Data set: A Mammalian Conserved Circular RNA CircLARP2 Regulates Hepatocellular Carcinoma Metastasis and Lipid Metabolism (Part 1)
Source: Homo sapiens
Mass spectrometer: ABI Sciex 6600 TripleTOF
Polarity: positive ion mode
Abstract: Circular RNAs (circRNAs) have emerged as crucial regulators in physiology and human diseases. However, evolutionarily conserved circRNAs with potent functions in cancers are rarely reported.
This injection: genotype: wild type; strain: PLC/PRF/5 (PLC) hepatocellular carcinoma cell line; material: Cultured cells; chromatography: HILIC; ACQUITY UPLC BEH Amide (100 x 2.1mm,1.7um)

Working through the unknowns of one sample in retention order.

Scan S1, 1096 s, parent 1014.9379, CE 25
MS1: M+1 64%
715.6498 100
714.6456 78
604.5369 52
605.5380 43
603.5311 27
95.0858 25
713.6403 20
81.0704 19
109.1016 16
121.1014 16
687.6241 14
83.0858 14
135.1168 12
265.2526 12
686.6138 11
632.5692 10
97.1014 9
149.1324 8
Fragments with one fitting formula: 149.1324 C11H17+, 135.1168 C10H15+, 121.1014 C9H13+, 109.1016 C8H13+, 97.1014 C7H13+, 95.0858 C7H11+, 83.0858 C6H11+, 81.0704 C6H9+.

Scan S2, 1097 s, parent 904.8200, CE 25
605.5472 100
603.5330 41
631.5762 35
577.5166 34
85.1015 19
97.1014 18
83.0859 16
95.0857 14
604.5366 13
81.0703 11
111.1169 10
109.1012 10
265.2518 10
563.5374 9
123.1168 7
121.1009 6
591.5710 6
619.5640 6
Best ion formula, uncertain: C57H108NO6+. What was isolated is the M+2 isotope of that ion. The spectrum may be mixed.

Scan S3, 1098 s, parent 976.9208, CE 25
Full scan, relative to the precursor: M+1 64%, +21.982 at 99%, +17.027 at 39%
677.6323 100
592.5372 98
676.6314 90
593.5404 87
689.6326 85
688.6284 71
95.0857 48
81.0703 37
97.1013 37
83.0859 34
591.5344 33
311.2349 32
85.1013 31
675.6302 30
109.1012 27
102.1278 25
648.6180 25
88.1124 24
Fragments with one fitting formula: 109.1012 C8H13+, 102.1278 C6H16N+, 97.1013 C7H13+, 95.0857 C7H11+, 88.1124 C5H14N+, 85.1013 C6H13+, 83.0859 C6H11+, 81.0703 C6H9+.

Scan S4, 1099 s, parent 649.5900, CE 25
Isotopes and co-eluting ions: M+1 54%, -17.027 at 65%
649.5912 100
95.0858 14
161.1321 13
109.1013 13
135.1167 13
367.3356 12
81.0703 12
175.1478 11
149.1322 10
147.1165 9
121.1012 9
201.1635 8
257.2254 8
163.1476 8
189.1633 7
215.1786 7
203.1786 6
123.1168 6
Ion C45H77O2+, likely [M+H]+ of C45H76O2; structure open.
Peak formulas, by exact mass: 81.0703 C6H9+; 95.0858 C7H11+; 109.1013 C8H13+; 121.1012 C9H13+; 123.1168 C9H15+; 135.1167 C10H15+; 147.1165 C11H15+; 149.1322 C11H17+; 161.1321 C12H17+; 163.1476 C12H19+; 175.1478 C13H19+; 189.1633 C14H21+; 201.1635 C15H21+; 203.1786 C15H23+; 215.1786 C16H23+; 367.3356 C27H43+; 649.5912 precursor

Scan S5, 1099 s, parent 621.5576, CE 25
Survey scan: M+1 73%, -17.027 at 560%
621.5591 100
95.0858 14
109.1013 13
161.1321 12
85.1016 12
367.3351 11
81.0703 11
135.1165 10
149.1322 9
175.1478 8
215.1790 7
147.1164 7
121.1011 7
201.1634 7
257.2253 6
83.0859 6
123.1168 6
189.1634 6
Candidate ion formulas, none certain: C43H73O2+, score 0.56. If C43H73O2+: peaks explained: 367.3351 C27H43+, 215.1790 C16H23+, 201.1634 C15H21+, 189.1634 C14H21+, 175.1478 C13H19+, 161.1321 C12H17+, 149.1322 C11H17+, 147.1164 C11H15+, 135.1165 C10H15+, 123.1168 C9H15+, 121.1011 C9H13+, 109.1013 C8H13+, 95.0858 C7H11+, 85.1016 C6H13+, 83.0859 C6H11+, 81.0703 C6H9+.

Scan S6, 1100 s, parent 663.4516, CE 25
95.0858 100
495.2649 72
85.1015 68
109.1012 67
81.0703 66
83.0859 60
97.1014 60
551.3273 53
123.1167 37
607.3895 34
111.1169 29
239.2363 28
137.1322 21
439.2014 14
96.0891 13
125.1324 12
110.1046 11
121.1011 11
Best ion formula, uncertain: C42H64O4P+. The call may need more than this one scan. The spectrum may be mixed.
Structure candidates for C42H63O4P [M+H]+, most likely first: Tris(2,4-di-tert-butylphenyl)phosphate, CC(C)(C)c1ccc(OP(=O)(Oc2ccc(C(C)(C)C)cc2C(C)(C)C)Oc2ccc(C(C)(C)C)cc2C(C)(C)C)c(C(C)(C)C)c1: 0.36; tris(3,5-ditert-butylphenyl) phosphate, CC(C)(C)c1cc(OP(=O)(Oc2cc(C(C)(C)C)cc(C(C)(C)C)c2)Oc2cc(C(C)(C)C)cc(C(C)(C)C)c2)cc(C(C)(C)C)c1: 0.08; none of these: 0.56
Peak formulas, by exact mass: 81.0703 C6H9+; 83.0859 C6H11+; 85.1015 C6H13+; 95.0858 C7H11+; 97.1014 C7H13+; 109.1012 C8H13+; 111.1169 C8H15+; 121.1011 C9H13+; 123.1167 C9H15+; 125.1324 C9H17+; 137.1322 C10H17+; 239.2363 C16H31O+; 495.2649 C30H40O4P+; 551.3273 C34H48O4P+; 607.3895 C38H56O4P+ (loss of C4H8)

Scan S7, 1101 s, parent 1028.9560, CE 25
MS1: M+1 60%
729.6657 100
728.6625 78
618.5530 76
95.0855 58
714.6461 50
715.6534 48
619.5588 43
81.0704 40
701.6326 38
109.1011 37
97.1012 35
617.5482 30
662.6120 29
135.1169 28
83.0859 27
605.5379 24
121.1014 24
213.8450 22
Best ion formula, uncertain: C66H126NO6+.

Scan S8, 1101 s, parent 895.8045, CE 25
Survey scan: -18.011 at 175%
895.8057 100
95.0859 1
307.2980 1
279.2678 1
Best ion formula, uncertain: C57H108NaO5+.
Peak formulas, by exact mass: 95.0859 C7H11+; 279.2678 C19H35O+; 307.2980 C19H40NaO+; 895.8057 precursor

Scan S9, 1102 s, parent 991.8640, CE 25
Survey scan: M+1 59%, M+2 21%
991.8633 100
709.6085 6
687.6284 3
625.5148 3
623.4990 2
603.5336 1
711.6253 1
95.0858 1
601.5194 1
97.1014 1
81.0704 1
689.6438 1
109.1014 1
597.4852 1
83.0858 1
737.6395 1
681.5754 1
Composition C63H116NaO6+; not identified further.

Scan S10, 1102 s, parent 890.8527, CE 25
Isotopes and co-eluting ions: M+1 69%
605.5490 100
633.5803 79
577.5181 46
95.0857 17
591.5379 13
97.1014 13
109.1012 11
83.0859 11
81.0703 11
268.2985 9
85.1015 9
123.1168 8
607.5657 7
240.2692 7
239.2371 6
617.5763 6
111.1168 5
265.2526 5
Best ion formula, uncertain: C57H112NO5+.
Peak formulas, by exact mass: 81.0703 C6H9+; 83.0859 C6H11+; 85.1015 C6H13+; 95.0857 C7H11+; 97.1014 C7H13+; 109.1012 C8H13+; 111.1168 C8H15+; 123.1168 C9H15+; 239.2371 C16H31O+; 240.2692 C16H34N+; 265.2526 C18H33O+; 577.5181 C37H69O4+; 605.5490 C39H73O4+; 607.5657 C39H75O4+; 633.5803 C41H77O4+

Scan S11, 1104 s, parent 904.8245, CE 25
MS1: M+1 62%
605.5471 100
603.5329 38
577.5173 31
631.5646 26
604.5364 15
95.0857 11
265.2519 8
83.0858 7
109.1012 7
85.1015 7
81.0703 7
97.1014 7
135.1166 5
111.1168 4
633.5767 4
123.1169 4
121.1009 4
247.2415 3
Best ion formula, uncertain: C57H108NO6+. What was isolated is the M+2 isotope of that ion.

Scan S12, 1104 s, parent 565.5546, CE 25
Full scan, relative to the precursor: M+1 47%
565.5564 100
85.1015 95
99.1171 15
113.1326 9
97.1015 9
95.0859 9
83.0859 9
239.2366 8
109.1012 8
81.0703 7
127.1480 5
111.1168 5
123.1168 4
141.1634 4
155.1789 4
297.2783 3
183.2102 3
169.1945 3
Candidate ion formulas, none certain: C37H73O3+, score 0.87. If right, neutral C37H72O3, [M+H]+. If C37H73O3+: peaks explained: 239.2366 C16H31O+, 127.1480 C9H19+, 123.1168 C9H15+, 113.1326 C8H17+, 111.1168 C8H15+, 109.1012 C8H13+, 99.1171 C7H15+, 97.1015 C7H13+, 95.0859 C7H11+, 85.1015 C6H13+, 83.0859 C6H11+, 81.0703 C6H9+.

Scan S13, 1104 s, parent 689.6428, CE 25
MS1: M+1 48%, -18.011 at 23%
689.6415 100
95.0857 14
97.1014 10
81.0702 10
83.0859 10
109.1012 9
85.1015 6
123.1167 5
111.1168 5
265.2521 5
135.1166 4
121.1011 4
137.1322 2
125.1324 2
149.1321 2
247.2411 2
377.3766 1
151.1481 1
Best ion formula, uncertain: C45H85O4+.
Peak formulas, by exact mass: 81.0702 C6H9+; 83.0859 C6H11+; 85.1015 C6H13+; 95.0857 C7H11+; 97.1014 C7H13+; 109.1012 C8H13+; 111.1168 C8H15+; 121.1011 C9H13+; 123.1167 C9H15+; 125.1324 C9H17+; 135.1166 C10H15+; 137.1322 C10H17+; 149.1321 C11H17+; 151.1481 C11H19+; 265.2521 C18H33O+; 689.6415 precursor

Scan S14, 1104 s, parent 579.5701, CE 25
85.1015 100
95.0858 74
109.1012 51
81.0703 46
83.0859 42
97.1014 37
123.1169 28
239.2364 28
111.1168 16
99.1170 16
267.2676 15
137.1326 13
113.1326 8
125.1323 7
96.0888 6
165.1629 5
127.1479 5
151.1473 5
Candidate ion formulas, none certain: C38H75O3+, score 0.90. If right, neutral C38H74O3, [M+H]+. If C38H75O3+: peaks explained: 267.2676 C18H35O+, 239.2364 C16H31O+, 165.1629 C12H21+, 151.1473 C11H19+, 137.1326 C10H17+, 127.1479 C9H19+, 125.1323 C9H17+, 123.1169 C9H15+, 113.1326 C8H17+, 111.1168 C8H15+, 109.1012 C8H13+, 99.1170 C7H15+, 97.1014 C7H13+, 95.0858 C7H11+, 85.1015 C6H13+, 83.0859 C6H11+, 81.0703 C6H9+. The spectrum may be mixed.

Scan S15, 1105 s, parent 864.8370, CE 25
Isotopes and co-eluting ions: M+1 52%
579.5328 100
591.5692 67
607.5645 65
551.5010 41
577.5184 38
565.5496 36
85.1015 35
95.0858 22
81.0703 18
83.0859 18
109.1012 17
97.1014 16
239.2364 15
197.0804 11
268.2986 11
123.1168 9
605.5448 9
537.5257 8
Best ion formula, uncertain: C55H110NO5+.
